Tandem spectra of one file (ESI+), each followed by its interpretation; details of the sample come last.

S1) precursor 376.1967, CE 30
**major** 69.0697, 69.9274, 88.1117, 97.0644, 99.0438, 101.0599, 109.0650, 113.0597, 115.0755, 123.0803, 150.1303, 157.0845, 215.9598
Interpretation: Best ion formula, uncertain: C17H30NO8+. The spectrum may be mixed. Elutes at 187 s.
Peak assignments: m/z 123.0803 C8H11O+; m/z 115.0755 C6H11O2+; m/z 113.0597 C6H9O2+; m/z 109.0650 C7H9O+; m/z 101.0599 C5H9O2+; m/z 99.0438 C5H7O2+; m/z 97.0644 C6H9O+; m/z 69.0697 C5H9+

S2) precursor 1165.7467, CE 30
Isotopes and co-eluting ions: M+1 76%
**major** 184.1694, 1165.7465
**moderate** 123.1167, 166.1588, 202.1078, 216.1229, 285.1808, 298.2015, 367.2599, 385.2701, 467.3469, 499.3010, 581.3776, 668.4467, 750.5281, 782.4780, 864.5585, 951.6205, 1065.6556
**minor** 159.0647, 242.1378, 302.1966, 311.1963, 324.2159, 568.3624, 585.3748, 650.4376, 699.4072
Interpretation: By mass alone: 166.1588 C11H20N+, 123.1167 C9H15+. No formula scored well. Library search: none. Elutes at 188 s.

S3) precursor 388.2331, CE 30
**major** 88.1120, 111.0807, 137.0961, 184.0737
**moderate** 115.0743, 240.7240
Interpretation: By mass alone: 137.0961 C9H13O+, 88.1120 C5H14N+. No formula scored well. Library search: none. The spectrum may be mixed. Elutes at 188 s.

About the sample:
Organism or sample type: Caenorhabditis elegans
Acquired on: Thermo Orbitrap ID-X Tribrid
Genotype: wild type
Method: positive mode lipidomics, C18
Medium: NGM plates with OP50, 51 mM NaCl
Material: whole worms (day 1 adults)
Time: day 1 adult
Run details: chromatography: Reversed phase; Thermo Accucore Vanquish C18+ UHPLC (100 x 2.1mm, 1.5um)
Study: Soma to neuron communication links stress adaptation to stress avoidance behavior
